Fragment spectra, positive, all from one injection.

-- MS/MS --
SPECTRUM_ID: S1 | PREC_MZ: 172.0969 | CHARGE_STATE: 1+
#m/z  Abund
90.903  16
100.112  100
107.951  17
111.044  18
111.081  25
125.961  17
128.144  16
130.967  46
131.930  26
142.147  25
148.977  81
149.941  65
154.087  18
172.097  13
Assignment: Composition C8H14NO3+; not identified further. Some main peaks are unassigned, so the spectrum may be mixed. It comes off at 1.0 min.

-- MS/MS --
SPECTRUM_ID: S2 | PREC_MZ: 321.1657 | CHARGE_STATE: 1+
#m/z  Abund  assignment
70.065  30  C4H8N+
72.081  20  C4H10N+
84.081  59  C5H10N+
86.097  18  C5H12N+
102.091  22  C5H12NO+
110.072  16
130.087  25  C6H12NO2+ (C7H13NO5 lost)
138.055  100  C7H8NO2+ (C6H17NO5 lost)
144.066  18  C6H10NO3+ (C7H15NO4 lost)
158.060  34  C10H8NO+ (C3H17NO6 lost)
168.066  34  C8H10NO3+ (C5H15NO4 lost)
186.077  42  C8H12NO4+ (C5H13NO3 lost)
276.108  49  C11H18NO7+ (C2H7N lost)
281.022  15
Assignment: Best ion formula, uncertain: C13H25N2O7+. (p = 0.58). It comes off at 0.5 min.

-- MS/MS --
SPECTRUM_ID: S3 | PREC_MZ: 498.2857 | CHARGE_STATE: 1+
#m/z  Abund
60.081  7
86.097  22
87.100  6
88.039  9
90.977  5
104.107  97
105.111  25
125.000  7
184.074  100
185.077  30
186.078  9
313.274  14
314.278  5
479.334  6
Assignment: Low-mass fragments fit 104.107 C5H14NO+, 88.039 C3H6NO2+, 86.097 C5H12N+, 60.081 C3H10N+. Possible markers: 104.107 (choline). It comes off at 5.3 min.

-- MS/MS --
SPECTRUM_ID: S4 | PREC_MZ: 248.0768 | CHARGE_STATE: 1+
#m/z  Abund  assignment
70.029  62  C3H4NO+ (C6H10O6 lost)
74.024  25  C2H4NO2+ (C7H10O5 lost)
84.045  79  C4H6NO+ (C5H8O6 lost)
84.081  41  C5H10N+ (C4H4O7 lost)
86.097  66  C5H12N+ (C4H2O7 lost)
88.039  43  C3H6NO2+ (C6H8O5 lost)
101.023  38  C4H5O3+ (C5H9NO4 lost)
102.055  63  C4H8NO2+ (C5H6O5 lost)
130.050  100  C5H8NO3+ (C4H6O4 lost)
134.045  64  C4H8NO4+ (C5H6O3 lost)
138.055  67  C7H8NO2+ (C2H6O5 lost)
148.061  25  C5H10NO4+ (C4H4O3 lost)
166.050  36  C8H8NO3+ (CH6O4 lost)
184.061  33  C8H10NO4+ (CH2O2 + H2O lost)
Assignment: Tentatively N(2)-Succinylglutamate, O=C(O)CCC(=O)NC(CCC(=O)O)C(=O)O (C9H13NO7, [M+H]+). (p = 0.63). It comes off at 0.4 min.
Candidates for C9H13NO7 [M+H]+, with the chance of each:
  63% N(2)-Succinylglutamate, O=C(O)CCC(=O)NC(CCC(=O)O)C(=O)O
  5% 2-(4-carboxybutanoylamino)butanedioic acid, O=C(O)CCCC(=O)NC(CC(=O)O)C(=O)O
  32% something else

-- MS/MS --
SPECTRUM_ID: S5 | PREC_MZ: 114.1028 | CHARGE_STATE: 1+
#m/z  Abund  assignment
70.065  100  C4H8N+ (CH4N2 lost)
86.071  4  C3H8N3+ (C2H4 lost)
Assignment: Ion C5H12N3+, likely [M+H]+ of C5H11N3; structure open. (p = 0.87). It comes off at 0.2 min.

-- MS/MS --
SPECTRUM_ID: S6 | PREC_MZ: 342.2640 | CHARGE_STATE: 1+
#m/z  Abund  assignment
85.029  48  C4H5O2+
95.086  36  C7H11+
97.065  100  C6H9O+
99.044  42  C5H7O2+
107.086  38  C8H11+
109.065  47  C7H9O+
109.101  40  C8H13+
111.081  31  C7H11O+
113.060  42  C6H9O2+
121.102  29
123.081  98
125.096  32  C8H13O+
137.097  31  C9H13O+
291.195  27
Assignment: Ion C19H36NO4+, likely [M+NH4]+ of C19H32O4; structure open. (p = 0.84). It comes off at 4.3 min.

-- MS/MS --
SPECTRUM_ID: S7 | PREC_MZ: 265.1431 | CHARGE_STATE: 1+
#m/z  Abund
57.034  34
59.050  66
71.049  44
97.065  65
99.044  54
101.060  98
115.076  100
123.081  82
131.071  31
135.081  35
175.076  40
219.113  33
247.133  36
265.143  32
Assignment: Mass differences fit H2O to 247.133. Low-mass fragments fit 135.081 C9H11O+, 131.071 C6H11O3+, 115.076 C6H11O2+, 101.060 C5H9O2+, 99.044 C5H7O2+, 97.065 C6H9O+, 71.049 C4H7O+, 59.050 C3H7O+, 57.034 C3H5O+. It comes off at 2.4 min.

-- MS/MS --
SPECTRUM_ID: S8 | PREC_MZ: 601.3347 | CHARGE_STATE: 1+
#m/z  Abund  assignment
57.070  19  C4H9+
69.070  7  C5H9+
71.086  13  C5H11+
81.070  14  C6H9+
83.086  10  C6H11+
85.101  12  C6H13+
89.060  17  C4H9O2+
95.085  16  C7H11+
97.101  8  C7H13+
107.086  8  C8H11+
109.101  13  C8H13+
155.011  27  C3H8O5P+
341.305  100  C21H41O3+
342.308  26
Assignment: Likely the lipid LPI 18:0 (C27H53O12P, [M+H]+). (p = 0.70). It comes off at 6.0 min.

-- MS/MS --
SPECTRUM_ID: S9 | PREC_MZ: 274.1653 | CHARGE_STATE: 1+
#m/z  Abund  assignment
74.097  100
97.065  41  C6H9O+ (C7H15NO4 lost)
101.060  34  C5H9O2+ (C8H15NO3 lost)
109.065  62  C7H9O+ (C6H15NO4 lost)
111.081  45  C7H11O+ (C6H13NO4 lost)
123.081  33
137.096  34  C9H13O+ (C4H11NO4 lost)
153.055  34
153.091  32  C9H13O2+ (C4H11NO3 lost)
155.070  49  C8H11O3+ (C5H13NO2 lost)
169.086  67  C9H13O3+ (C4H11NO2 lost)
181.086  36  C10H13O3+ (C3H11NO2 lost)
183.102  35  C10H15O3+ (C3H9NO2 lost)
213.113  55  C11H17O4+ (C2H7NO lost)
Assignment: Best ion formula, uncertain: C13H24NO5+. (p = 0.88). It comes off at 2.2 min.

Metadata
Species: Mus musculus
Acquired on: Q Exactive
Sample metadata: material: feces; treatment: mono-colonized with Parabacteroides goldsteinii
Dataset: Mono-Colonized GF Reporter Mice
